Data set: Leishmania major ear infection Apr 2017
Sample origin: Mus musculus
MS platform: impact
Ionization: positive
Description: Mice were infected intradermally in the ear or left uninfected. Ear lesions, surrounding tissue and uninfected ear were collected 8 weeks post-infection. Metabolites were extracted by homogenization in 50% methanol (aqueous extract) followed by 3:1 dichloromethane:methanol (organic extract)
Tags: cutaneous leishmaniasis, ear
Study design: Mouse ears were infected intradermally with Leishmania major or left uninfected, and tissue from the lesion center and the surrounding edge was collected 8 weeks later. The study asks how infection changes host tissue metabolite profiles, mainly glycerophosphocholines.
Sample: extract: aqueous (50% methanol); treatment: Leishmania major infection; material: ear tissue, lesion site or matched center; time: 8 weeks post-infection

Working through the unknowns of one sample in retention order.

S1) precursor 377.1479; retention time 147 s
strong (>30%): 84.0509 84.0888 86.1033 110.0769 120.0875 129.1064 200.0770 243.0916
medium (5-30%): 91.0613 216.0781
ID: Tentative composition C17H21N4O6+. This scan alone may not settle the call.

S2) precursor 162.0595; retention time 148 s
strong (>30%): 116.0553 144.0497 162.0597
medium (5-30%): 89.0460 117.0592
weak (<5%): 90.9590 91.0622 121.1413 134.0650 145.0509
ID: Tentative composition C6H12NO2S+. This scan alone may not settle the call.

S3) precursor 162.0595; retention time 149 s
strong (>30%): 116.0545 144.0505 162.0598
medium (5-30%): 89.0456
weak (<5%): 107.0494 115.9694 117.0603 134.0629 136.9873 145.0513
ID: Tentative composition C6H12NO2S+. This scan alone may not settle the call.

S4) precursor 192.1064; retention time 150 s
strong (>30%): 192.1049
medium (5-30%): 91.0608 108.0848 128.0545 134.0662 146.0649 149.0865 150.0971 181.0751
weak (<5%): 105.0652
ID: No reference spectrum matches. No formula scored well. Losses from the precursor: C2H2O to 150.0971, C2H6O to 146.0649.

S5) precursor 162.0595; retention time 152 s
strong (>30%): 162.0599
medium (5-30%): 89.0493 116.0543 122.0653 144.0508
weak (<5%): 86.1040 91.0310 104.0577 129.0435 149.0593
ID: Tentative composition C6H12NO2S+. This scan alone may not settle the call.

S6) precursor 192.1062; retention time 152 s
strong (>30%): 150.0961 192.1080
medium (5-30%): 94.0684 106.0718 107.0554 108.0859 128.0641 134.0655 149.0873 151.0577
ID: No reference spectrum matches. Formula candidates: C8H18NO2S+ (score 0.13, explains 35%). Losses from the precursor: C2H2O to 150.0961.

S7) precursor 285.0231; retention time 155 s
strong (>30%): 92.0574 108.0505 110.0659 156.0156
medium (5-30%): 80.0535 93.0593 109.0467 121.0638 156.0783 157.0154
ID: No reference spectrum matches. Formula candidates: C12H8ClF2N2O2+ (score 0.43, explains 81%).

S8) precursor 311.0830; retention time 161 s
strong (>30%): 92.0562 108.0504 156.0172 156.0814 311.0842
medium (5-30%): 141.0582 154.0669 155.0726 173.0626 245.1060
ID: [M+H]+ of C12H14N4O4S, probably Sulfadimethoxine, COc1cc(NS(=O)(=O)c2ccc(N)cc2)nc(OC)n1. Estimated probability 0.80.
Possible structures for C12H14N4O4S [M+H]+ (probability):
  Sulfadimethoxine, COc1cc(NS(=O)(=O)c2ccc(N)cc2)nc(OC)n1 (0.80)
  Sulfadoxine, COc1ncnc(NS(=O)(=O)c2ccc(N)cc2)c1OC (0.08)
  sulphamoprine, COc1cc(OC)nc(NS(=O)(=O)c2ccc(N)cc2)n1 (0.07)
  not listed (0.05)
Fragment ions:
  m/z 154.0669 C11H8N+
  m/z 156.0814 C11H10N+
  m/z 245.1060 C12H13N4O2+ (loss of H2O2S)
  m/z 311.0842 C12H15N4O4S+ (precursor)

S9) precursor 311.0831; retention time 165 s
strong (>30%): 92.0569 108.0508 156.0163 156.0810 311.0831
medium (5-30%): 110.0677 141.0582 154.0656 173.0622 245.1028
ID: [M+H]+ of C12H14N4O4S, probably Sulfadimethoxine, COc1cc(NS(=O)(=O)c2ccc(N)cc2)nc(OC)n1.

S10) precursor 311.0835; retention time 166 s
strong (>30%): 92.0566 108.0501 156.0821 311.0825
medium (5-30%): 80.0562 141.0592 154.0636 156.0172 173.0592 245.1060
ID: [M+H]+ of C12H14N4O4S, probably Sulfadimethoxine, COc1cc(NS(=O)(=O)c2ccc(N)cc2)nc(OC)n1.

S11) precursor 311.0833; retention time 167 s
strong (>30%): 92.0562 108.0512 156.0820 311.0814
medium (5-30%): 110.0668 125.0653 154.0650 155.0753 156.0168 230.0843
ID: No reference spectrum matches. No formula scored well. Small ions: 156.0820 C11H10N+.

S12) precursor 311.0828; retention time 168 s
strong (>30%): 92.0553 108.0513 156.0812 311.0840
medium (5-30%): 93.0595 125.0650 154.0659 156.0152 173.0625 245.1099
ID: [M+H]+ of C12H14N4O4S, probably Sulfadimethoxine, COc1cc(NS(=O)(=O)c2ccc(N)cc2)nc(OC)n1.

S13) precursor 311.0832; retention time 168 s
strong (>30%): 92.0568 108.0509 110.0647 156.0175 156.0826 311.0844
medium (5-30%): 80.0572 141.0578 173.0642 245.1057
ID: [M+H]+ of C12H14N4O4S, probably Sulfadimethoxine, COc1cc(NS(=O)(=O)c2ccc(N)cc2)nc(OC)n1.

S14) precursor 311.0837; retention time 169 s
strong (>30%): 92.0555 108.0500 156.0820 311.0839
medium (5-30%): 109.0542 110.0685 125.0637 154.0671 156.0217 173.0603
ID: [M+H]+ of C12H14N4O4S, probably Sulfadimethoxine, COc1cc(NS(=O)(=O)c2ccc(N)cc2)nc(OC)n1.

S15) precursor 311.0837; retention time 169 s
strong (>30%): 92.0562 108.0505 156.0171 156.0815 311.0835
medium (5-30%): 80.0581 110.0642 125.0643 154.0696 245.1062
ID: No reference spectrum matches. No formula scored well. Small ions: 156.0815 C11H10N+.

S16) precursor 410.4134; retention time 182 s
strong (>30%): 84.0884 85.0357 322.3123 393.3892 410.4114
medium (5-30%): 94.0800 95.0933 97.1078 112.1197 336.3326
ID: Tentative composition C25H52N3O+. This scan alone may not settle the call.

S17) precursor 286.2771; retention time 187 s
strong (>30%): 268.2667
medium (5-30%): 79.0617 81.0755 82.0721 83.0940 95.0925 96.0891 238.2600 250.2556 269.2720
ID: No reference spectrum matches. No formula scored well. Losses from the precursor: H2O to 268.2667, 2 H2O to 250.2556.

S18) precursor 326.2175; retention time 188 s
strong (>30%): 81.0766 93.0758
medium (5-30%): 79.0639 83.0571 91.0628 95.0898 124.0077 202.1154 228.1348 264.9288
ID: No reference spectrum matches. No formula scored well.

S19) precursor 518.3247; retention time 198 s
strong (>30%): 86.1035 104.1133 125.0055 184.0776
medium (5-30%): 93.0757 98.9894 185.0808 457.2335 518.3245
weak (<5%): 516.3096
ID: C26H49NO7P+; most likely C26H48NO7P as [M+H]+. No structure assigned. Much of the strong signal is not assigned to this ion.

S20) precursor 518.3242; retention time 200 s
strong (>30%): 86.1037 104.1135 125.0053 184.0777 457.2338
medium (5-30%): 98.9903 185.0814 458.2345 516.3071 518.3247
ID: A weak lead: LPC 18:3, C26H48NO7P, [M+H]+. Much of the strong signal is not assigned to this ion.

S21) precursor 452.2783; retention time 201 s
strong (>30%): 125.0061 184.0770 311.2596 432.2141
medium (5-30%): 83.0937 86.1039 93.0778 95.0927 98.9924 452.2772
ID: Tentative composition C21H43NO7P+.

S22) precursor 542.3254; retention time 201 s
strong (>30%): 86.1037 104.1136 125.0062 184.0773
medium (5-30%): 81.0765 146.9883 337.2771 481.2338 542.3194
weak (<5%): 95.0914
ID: A weak lead: LPC 20:5, C28H48NO7P, [M+H]+. Much of the strong signal is not assigned to this ion.

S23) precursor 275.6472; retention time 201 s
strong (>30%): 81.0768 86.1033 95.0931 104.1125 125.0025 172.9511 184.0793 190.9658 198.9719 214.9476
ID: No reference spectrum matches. No formula scored well.

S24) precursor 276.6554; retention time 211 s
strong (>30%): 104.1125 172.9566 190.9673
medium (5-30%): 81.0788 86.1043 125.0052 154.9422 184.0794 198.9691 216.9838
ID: Likely inorganic or metal-containing ion. This scan alone may not settle the call. Estimated probability 0.78.

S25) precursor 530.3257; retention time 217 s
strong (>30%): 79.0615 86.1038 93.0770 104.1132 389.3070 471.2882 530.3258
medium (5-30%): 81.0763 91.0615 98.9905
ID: The ion is C27H49NO7P+. This scan alone may not settle the call.

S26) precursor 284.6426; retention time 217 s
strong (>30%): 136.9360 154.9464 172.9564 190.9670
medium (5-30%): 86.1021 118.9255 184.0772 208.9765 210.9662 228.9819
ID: Likely inorganic or metal-containing ion. Estimated probability 0.80.

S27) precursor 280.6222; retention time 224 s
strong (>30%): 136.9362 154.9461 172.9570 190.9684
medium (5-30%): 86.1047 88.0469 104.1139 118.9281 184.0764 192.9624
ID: Likely inorganic or metal-containing ion. Estimated probability 0.80.

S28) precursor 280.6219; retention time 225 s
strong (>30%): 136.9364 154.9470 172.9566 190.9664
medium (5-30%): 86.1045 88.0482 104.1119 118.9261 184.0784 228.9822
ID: Likely inorganic or metal-containing ion. Estimated probability 0.80.

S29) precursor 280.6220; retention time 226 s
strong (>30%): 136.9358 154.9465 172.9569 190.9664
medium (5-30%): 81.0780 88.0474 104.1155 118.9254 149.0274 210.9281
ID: Likely inorganic or metal-containing ion. Estimated probability 0.80.

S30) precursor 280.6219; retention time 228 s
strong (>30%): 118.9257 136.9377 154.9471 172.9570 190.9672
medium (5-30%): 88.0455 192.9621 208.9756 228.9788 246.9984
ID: Likely inorganic or metal-containing ion. Estimated probability 0.80.

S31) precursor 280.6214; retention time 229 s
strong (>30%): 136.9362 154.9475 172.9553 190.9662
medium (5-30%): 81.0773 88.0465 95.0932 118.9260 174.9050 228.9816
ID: Likely inorganic or metal-containing ion. Estimated probability 0.80.

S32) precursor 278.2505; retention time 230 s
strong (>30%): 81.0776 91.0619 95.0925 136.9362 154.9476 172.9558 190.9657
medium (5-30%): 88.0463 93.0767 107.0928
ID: Tentative composition C18H32NO+. This scan alone may not settle the call. Much of the strong signal is not assigned to this ion.

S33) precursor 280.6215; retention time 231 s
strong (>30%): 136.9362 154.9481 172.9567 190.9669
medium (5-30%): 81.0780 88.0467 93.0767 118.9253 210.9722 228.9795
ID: Likely inorganic or metal-containing ion. This scan alone may not settle the call. Estimated probability 0.78.

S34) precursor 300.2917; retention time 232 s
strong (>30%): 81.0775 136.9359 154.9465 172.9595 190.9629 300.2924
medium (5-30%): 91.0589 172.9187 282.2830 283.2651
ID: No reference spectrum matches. No formula scored well. Losses from the precursor: NH3 to 283.2651, H2O to 282.2830.
